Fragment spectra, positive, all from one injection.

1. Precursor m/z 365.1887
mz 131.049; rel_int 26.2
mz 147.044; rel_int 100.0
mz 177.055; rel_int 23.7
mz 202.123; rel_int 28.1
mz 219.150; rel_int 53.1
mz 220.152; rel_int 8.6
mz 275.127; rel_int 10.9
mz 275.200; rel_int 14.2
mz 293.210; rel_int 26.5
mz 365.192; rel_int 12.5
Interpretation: Ranked ion formulas (unconfirmed): C19H29N2O3S+ (score 0.29, explains 75%). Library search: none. Elutes at 3.7 min.

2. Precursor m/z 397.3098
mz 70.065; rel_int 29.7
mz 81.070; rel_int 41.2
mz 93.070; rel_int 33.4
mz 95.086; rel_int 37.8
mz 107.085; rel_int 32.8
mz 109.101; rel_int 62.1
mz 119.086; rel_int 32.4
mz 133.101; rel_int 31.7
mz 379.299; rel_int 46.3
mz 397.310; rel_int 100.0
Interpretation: Neutral losses: H2O to 379.299. Small ions: 109.101 C8H13+, 107.085 C8H11+, 95.086 C7H11+, 93.070 C7H9+, 81.070 C6H9+. No formula scored well. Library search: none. Elutes at 3.7 min.

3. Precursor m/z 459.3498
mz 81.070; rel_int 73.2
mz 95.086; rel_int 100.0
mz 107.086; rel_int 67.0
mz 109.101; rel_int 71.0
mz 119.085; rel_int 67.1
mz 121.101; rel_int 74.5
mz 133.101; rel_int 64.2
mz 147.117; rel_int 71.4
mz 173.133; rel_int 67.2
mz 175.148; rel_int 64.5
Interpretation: Likely formula C29H46O4 ([M+H]+, ion C29H47O4+). Elutes at 3.7 min.

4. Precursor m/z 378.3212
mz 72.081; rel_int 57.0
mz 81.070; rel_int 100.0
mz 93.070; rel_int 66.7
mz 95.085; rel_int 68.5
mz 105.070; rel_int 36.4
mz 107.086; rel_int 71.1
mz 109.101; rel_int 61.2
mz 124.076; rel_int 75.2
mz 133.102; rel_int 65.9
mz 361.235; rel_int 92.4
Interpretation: Tentative composition C20H44NO5+. This spectrum alone may not be enough to confirm it. Elutes at 3.8 min.

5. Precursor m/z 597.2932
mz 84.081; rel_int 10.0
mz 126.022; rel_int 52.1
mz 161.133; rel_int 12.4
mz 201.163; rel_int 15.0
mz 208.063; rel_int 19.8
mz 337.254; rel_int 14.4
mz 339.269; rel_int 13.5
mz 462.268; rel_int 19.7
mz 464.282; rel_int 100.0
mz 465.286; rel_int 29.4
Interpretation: Small ions: 161.133 C12H17+, 84.081 C5H10N+. No formula scored well. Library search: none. Elutes at 3.8 min.

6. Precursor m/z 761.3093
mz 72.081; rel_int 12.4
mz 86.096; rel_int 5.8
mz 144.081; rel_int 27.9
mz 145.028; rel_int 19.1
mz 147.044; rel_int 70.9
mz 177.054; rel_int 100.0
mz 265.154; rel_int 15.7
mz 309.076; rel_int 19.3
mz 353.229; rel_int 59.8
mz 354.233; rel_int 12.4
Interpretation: Small ions: 144.081 C10H10N+, 86.096 C5H12N+, 72.081 C4H10N+. No formula scored well. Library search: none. Elutes at 3.8 min.

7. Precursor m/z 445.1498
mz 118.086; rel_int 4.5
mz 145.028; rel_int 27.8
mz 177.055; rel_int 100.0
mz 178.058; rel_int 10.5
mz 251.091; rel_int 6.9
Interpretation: [M+H]+ of C23H24O9; best candidate, uncertain: Diferuloyl glycerol, COc1cc(C=CC(=O)OCC(O)COC(=O)C=Cc2ccc(O)c(OC)c2)ccc1O. Class: Cinnamic acids and derivatives. Elutes at 3.9 min.
Possible structures for C23H24O9 [M+H]+ (probability): 0.60 Diferuloyl glycerol, COc1cc(C=CC(=O)OCC(O)COC(=O)C=Cc2ccc(O)c(OC)c2)ccc1O; 0.26 1,2-diferuloyl-glycerol, COc1cc(C=CC(=O)OCC(CO)OC(=O)C=Cc2ccc(O)c(OC)c2)ccc1O; 0.14 other

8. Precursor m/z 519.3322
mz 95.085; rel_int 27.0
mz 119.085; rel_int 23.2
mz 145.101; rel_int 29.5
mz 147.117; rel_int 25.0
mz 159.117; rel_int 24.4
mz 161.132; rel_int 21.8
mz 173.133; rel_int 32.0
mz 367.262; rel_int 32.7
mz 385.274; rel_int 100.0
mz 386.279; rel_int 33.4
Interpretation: Small ions: 173.133 C13H17+, 159.117 C12H15+, 147.117 C11H15+, 145.101 C11H13+, 95.085 C7H11+. No formula scored well. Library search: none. Elutes at 3.9 min.

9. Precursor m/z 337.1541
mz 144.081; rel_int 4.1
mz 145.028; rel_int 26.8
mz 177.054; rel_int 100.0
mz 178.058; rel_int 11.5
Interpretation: Peaks explained: 177.054 C10H9O3+, 145.028 C9H5O2+. Likely COc1cc(C=CC(=O)NCCc2c[nH]c3ccccc23)ccc1O (C20H20N2O3, [M+H]+). Elutes at 3.9 min.
Possible structures for C20H20N2O3 [M+H]+ (probability): 0.76 COc1cc(C=CC(=O)NCCc2c[nH]c3ccccc23)ccc1O; 0.24 other

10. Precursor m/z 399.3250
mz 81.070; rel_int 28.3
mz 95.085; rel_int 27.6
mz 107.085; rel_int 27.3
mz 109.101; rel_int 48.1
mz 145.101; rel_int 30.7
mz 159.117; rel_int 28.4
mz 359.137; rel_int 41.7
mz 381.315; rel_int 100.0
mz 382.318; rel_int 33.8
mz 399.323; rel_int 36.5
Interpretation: Neutral losses: H2O to 381.315. Small ions: 159.117 C12H15+, 145.101 C11H13+, 109.101 C8H13+, 95.085 C7H11+, 81.070 C6H9+. No formula scored well. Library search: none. Elutes at 3.9 min.

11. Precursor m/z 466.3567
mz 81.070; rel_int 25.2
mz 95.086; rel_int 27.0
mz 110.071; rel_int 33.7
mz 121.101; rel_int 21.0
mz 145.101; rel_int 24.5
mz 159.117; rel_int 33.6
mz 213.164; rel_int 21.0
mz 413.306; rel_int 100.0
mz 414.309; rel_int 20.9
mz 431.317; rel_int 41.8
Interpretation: Small ions: 159.117 C12H15+, 145.101 C11H13+, 95.086 C7H11+, 81.070 C6H9+. No formula scored well. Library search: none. Elutes at 3.9 min.

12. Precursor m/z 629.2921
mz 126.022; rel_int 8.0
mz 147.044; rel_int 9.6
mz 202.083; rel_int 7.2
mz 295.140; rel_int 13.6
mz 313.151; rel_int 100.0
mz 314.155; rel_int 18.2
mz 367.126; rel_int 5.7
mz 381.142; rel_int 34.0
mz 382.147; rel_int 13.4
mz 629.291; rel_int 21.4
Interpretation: Likely formula C33H42N4O7 ([M+Na]+, ion C33H42N4NaO7+). Class: Tetrapyrroles and derivatives. Elutes at 3.9 min.

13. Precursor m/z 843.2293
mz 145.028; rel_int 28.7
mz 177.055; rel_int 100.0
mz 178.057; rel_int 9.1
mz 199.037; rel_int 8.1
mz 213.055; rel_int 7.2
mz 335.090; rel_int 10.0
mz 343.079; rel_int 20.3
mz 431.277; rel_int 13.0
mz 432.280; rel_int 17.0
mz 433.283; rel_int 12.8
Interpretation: [M+Na]+ of C38H44O20; a weak lead is Smiglaside C (Not validated), COc1cc(C=CC(=O)OCC2OC(CO)(OC3OC(COC(C)=O)C(OC(C)=O)C(O)C3OC(C)=O)C(OC(=O)C=Cc3ccc(O)c(OC)c3)C2O)ccc1O or something close to it. Another ion of the same compound would help confirm this. Elutes at 3.9 min.

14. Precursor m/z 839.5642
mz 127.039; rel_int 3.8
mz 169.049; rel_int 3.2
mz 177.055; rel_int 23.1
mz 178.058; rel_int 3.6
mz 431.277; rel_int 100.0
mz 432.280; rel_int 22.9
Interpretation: Composition C48H80NaO10+; not identified further. A better scan would help confirm this. Elutes at 3.9 min.

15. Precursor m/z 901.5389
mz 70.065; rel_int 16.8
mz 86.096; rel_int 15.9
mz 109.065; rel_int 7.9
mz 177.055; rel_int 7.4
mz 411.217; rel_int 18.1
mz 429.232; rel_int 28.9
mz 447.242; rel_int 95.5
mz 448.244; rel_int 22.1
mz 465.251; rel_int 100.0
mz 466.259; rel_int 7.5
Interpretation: Small ions: 86.096 C5H12N+, 70.065 C4H8N+. No formula scored well. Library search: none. Elutes at 3.9 min.

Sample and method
Species: Mus musculus
Mass spectrometer: Q Exactive
Study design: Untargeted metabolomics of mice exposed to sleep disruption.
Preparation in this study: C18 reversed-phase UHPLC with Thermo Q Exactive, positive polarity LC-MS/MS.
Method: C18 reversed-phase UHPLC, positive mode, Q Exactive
Strain: C57BL/6N
Treatment: sleep disruption (group not specified)
Dataset: ONR MouseStudy
MassIVE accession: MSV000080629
